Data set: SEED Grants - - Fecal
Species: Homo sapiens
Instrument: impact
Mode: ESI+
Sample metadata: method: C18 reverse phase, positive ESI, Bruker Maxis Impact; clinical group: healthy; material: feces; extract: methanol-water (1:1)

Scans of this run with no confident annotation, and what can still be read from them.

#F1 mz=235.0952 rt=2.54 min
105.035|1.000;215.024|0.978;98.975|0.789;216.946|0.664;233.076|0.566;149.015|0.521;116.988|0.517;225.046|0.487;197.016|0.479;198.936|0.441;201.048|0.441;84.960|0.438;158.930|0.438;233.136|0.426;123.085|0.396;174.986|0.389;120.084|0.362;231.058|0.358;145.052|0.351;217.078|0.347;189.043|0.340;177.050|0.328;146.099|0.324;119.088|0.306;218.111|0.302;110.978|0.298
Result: Best ion formula, uncertain: C11H16NaO4+. This ion alone may not settle the call.

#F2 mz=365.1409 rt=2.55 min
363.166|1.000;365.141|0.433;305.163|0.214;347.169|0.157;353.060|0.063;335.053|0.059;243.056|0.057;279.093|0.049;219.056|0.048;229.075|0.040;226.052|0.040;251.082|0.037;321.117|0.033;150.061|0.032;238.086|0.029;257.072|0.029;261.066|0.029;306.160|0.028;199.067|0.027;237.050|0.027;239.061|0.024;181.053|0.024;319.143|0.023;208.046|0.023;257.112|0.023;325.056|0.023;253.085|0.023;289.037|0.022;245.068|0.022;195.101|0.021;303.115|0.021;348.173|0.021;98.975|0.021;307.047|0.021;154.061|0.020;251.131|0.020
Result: Best ion formula, uncertain: C20H22NaO5+. This ion alone may not settle the call. Much of the strong signal is not assigned to this ion.

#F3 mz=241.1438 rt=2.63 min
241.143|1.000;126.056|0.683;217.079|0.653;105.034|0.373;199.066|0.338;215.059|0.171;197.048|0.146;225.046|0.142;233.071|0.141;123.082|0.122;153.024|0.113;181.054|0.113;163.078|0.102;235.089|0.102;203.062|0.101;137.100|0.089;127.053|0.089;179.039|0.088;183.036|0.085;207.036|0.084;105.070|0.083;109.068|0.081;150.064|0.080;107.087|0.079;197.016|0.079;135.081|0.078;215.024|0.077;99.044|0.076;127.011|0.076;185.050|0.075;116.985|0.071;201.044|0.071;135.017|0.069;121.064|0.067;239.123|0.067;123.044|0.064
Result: Small ions: 123.082 C8H11O+, 107.087 C8H11+. Formula: undetermined. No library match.

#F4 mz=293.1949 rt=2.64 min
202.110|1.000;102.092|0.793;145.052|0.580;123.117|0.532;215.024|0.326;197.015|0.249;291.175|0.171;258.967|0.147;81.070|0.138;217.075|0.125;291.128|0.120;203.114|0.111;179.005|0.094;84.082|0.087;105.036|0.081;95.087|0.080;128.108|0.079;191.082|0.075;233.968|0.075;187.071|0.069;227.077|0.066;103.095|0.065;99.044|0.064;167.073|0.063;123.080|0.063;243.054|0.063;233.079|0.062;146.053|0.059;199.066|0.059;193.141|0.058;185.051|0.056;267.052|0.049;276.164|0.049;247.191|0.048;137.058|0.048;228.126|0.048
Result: Small ions: 95.087 C7H11+, 84.082 C5H10N+. Formula: undetermined. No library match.

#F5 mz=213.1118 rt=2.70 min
105.035|1.000 C7H5O+;149.061|0.466 C9H9O2+ (loss of C2H8O2);84.961|0.285;195.093|0.246;98.977|0.171;95.050|0.151 C6H7O+;133.982|0.123;142.986|0.108;211.151|0.085;189.042|0.083;185.053|0.082;150.067|0.075;77.037|0.075;145.019|0.066;165.140|0.066;197.060|0.059;153.024|0.058;106.039|0.056;175.031|0.052;157.022|0.052;174.986|0.051;182.088|0.051;201.045|0.046;161.017|0.046;129.055|0.045 C6H9O3+ (loss of C5H8O)
Result: Best ion formula, uncertain: C11H17O4+. This spectrum alone may not be enough to confirm it.

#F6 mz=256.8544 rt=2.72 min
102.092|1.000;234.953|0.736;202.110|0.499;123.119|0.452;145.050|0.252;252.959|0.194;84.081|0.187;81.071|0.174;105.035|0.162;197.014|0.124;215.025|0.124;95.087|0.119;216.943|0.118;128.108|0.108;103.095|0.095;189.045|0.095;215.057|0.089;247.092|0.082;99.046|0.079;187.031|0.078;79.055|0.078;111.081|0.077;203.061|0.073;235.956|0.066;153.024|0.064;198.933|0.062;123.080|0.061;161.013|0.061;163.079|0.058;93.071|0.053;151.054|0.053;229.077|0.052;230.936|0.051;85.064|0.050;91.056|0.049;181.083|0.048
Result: Formula: undetermined. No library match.

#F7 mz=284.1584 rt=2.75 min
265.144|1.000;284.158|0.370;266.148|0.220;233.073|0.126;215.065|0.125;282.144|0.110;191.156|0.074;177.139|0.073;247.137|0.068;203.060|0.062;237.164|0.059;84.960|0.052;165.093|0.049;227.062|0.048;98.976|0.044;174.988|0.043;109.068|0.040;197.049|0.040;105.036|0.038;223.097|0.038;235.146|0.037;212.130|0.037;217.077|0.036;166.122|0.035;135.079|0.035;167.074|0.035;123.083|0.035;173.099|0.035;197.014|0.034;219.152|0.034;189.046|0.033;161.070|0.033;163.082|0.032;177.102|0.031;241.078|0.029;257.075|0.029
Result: Candidate ion formulas, none certain: C13H22N3O4+, score 0.15. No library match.

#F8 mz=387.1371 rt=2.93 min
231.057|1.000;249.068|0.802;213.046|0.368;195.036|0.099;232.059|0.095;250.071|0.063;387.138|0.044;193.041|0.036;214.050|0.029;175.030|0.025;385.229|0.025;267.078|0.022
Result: Reads as metal adduct ion.
